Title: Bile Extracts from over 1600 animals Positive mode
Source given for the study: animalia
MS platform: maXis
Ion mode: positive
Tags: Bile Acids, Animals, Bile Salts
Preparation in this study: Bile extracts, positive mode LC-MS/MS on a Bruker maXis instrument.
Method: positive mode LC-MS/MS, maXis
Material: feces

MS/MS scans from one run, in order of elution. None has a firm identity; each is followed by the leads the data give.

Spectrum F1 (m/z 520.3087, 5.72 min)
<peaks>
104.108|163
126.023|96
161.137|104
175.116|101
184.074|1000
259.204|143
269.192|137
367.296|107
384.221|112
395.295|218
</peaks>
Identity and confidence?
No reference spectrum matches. Candidate ion formulas, none certain: C29H46NO5S+, score 0.60. Small ions: 104.108 C5H14NO+.

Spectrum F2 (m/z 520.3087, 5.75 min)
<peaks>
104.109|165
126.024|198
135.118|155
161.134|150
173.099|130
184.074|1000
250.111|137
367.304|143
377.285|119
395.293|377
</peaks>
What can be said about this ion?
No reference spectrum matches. Formula: undetermined. Small ions: 135.118 C10H15+.

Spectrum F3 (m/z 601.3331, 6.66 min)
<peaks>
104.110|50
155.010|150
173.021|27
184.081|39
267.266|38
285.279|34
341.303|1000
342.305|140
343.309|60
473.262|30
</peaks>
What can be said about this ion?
Probably LPI 18:0, C27H53O12P, as [M+H]+. Confidence 0.76.

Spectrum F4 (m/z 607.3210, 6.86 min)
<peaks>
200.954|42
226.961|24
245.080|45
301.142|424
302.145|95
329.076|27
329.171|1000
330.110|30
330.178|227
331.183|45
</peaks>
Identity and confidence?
Best ion formula, uncertain: C34H48NaO8+. This ion alone may not settle the call. Confidence 0.68.

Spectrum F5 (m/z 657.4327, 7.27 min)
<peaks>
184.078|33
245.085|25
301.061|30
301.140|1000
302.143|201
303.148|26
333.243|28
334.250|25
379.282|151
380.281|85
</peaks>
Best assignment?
The ion is C39H61O8+. This scan alone may not settle the call. Much of the strong signal is not assigned to this ion.

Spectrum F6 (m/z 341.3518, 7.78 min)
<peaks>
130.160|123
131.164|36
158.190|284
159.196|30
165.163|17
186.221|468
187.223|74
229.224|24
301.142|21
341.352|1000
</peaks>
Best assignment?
Assigned ions: 186.221 C12H28N+, 158.190 C10H24N+, 130.160 C8H20N+. Likely 1-dodecyl-3-octylurea, CCCCCCCCCCCCNC(=O)NCCCCCCCC or a close isomer (C21H44N2O, [M+H]+). Class: Organic carbonic acids and derivatives. Confidence 0.73.
Structure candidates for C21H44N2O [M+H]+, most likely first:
- 1-dodecyl-3-octylurea, CCCCCCCCCCCCNC(=O)NCCCCCCCC: 0.73
- 1-dodecyl-3-(2,2,3,3-tetramethylbutyl)urea, CCCCCCCCCCCCNC(=O)NCC(C)(C)C(C)(C)C: 0.03
- none of these: 0.24

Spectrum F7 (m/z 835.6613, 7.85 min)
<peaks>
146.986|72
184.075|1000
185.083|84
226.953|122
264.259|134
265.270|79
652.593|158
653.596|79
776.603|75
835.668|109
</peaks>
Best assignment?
Ion C49H92N2O6P+, likely [M+H]+ of C49H91N2O6P; structure open. Confidence 0.76.

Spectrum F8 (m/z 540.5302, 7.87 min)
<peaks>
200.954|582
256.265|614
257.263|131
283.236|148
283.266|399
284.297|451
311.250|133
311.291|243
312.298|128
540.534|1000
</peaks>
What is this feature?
Best ion formula, uncertain: C34H70NO3+. This scan alone may not settle the call.

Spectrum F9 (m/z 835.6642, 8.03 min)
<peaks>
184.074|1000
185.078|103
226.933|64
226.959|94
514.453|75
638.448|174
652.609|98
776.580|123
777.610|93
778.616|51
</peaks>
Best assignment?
Ion C49H92N2O6P+, likely [M+H]+ of C49H91N2O6P; structure open. Class: Sphingolipids. Confidence 0.76.

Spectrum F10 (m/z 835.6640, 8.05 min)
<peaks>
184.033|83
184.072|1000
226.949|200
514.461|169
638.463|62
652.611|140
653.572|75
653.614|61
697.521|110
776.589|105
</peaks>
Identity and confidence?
Ion C49H92N2O6P+, likely [M+H]+ of C49H91N2O6P; structure open. Class: Sphingolipids. Confidence 0.76.

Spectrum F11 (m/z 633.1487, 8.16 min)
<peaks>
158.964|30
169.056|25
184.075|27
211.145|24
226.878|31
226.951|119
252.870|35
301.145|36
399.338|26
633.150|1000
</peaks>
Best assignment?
Likely siloxane background ion. This scan alone may not settle the call. Confidence 0.93.

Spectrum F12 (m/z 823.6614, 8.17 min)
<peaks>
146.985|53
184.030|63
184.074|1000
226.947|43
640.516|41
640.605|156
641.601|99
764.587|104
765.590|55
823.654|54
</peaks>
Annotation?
Best ion formula, uncertain: C46H93N2NaO6P+. Confidence 0.89.

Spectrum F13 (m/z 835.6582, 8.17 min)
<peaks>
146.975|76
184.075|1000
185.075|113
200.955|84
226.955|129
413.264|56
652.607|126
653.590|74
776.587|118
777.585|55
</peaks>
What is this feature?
Probably SM 44:5;O2, C49H91N2O6P, as [M+H]+. This scan alone may not settle the call. Confidence 0.70.

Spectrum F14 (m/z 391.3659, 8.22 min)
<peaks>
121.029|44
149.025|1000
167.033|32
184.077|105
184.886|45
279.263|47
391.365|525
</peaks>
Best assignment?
The ion is C23H48N2NaO+. This ion alone may not settle the call.

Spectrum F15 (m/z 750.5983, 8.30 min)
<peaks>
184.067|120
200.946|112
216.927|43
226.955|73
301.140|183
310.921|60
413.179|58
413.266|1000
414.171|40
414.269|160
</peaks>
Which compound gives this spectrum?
Best ion formula, uncertain: C41H82NO10+. What was isolated is the M+2 isotope of that ion.

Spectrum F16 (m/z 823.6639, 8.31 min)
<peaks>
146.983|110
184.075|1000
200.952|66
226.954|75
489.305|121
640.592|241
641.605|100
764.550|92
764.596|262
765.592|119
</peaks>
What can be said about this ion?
Main product ions: 765.592 C42H83N2NaO6P+, 764.596 C43H84NNaO6P+. Best ion formula, uncertain: C46H93N2NaO6P+. Confidence 0.89.

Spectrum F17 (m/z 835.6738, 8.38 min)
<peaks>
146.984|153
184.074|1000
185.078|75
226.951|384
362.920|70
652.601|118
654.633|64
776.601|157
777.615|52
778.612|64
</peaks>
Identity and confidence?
Probably SM 44:5;O2, C49H91N2O6P, as [M+H]+. This scan alone may not settle the call. Confidence 0.71.

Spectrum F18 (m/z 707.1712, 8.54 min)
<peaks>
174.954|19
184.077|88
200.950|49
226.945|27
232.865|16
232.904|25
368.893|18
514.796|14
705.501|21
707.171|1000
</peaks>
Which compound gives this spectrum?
Likely siloxane background ion. This scan alone may not settle the call. Confidence 0.93.

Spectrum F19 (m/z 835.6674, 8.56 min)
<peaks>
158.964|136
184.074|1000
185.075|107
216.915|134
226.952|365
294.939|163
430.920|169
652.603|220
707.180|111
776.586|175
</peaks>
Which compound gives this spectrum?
Ion C49H92N2O6P+, likely [M+H]+ of C49H91N2O6P; structure open.

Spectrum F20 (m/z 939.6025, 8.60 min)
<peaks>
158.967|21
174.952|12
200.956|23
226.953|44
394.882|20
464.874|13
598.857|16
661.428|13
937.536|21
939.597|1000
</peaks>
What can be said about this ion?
Best ion formula, uncertain: C51H88O13P+. This scan alone may not settle the call.

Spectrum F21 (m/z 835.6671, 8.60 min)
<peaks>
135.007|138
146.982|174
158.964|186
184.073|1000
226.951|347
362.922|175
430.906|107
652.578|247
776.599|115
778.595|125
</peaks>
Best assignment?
Ion C49H92N2O6P+, likely [M+H]+ of C49H91N2O6P; structure open. Class: Sphingolipids. Confidence 0.76.

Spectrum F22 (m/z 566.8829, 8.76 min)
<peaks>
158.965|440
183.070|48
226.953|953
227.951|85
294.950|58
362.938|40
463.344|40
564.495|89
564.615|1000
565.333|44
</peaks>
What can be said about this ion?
Likely inorganic or metal-containing ion. Confidence 0.80.

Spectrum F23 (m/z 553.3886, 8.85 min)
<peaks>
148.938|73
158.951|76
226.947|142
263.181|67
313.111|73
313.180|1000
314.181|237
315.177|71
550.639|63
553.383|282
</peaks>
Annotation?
Best ion formula, uncertain: C30H58NaO5S+. Confidence 0.67.
Structure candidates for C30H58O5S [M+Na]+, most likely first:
- Didodecyl 3,3'-sulphinylbispropionate, CCCCCCCCCCCCOC(=O)CC[S+]([O-])CCC(=O)OCCCCCCCCCCCC: 0.35
- none of these: 0.65

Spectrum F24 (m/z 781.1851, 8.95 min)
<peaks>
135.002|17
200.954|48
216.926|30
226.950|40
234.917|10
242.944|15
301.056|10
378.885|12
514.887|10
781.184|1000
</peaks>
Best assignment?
Likely siloxane background ion. This scan alone may not settle the call. Confidence 0.93.

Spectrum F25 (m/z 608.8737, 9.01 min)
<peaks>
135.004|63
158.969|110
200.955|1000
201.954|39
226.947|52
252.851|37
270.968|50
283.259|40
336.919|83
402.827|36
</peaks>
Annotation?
Likely inorganic or metal-containing ion. Confidence 0.80.

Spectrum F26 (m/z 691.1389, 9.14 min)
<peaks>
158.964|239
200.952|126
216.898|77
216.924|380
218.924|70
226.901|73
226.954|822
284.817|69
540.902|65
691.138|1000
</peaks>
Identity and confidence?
Likely inorganic or metal-containing ion. Confidence 0.80.

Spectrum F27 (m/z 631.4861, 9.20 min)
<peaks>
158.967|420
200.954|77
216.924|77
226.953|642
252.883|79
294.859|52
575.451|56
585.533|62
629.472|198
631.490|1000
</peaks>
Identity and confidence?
The ion is C37H68NaO6+. This scan alone may not settle the call.

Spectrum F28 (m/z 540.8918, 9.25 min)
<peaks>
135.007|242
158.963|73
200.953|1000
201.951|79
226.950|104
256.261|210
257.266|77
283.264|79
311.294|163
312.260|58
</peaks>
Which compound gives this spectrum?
Likely inorganic or metal-containing ion. Confidence 0.80.

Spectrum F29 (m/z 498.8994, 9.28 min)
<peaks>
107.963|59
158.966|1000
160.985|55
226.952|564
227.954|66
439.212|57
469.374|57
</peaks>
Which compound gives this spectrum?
Likely inorganic or metal-containing ion. Confidence 0.80.

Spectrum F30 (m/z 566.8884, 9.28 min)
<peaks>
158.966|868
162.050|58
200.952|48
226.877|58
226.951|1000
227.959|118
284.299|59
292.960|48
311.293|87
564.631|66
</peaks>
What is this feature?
Likely inorganic or metal-containing ion. Confidence 0.80.

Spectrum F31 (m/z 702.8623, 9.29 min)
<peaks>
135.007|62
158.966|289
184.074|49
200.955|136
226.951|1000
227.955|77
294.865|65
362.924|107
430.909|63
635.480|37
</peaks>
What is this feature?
Reads as salt cluster ion (C10O10F15Na6+). Confidence 0.64.

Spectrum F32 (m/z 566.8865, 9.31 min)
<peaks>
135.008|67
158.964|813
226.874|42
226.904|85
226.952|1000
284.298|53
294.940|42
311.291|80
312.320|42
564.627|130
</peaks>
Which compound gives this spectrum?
Likely inorganic or metal-containing ion. Confidence 0.80.

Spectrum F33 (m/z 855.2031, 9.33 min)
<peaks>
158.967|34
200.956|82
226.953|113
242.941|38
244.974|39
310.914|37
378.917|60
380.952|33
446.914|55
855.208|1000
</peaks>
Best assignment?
Best ion formula, uncertain: C42H40NaO18+. This scan alone may not settle the call.

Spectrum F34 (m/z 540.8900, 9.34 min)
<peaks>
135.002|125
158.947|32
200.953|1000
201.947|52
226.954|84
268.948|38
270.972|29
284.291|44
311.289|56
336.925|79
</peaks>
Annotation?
Likely inorganic or metal-containing ion. Confidence 0.80.
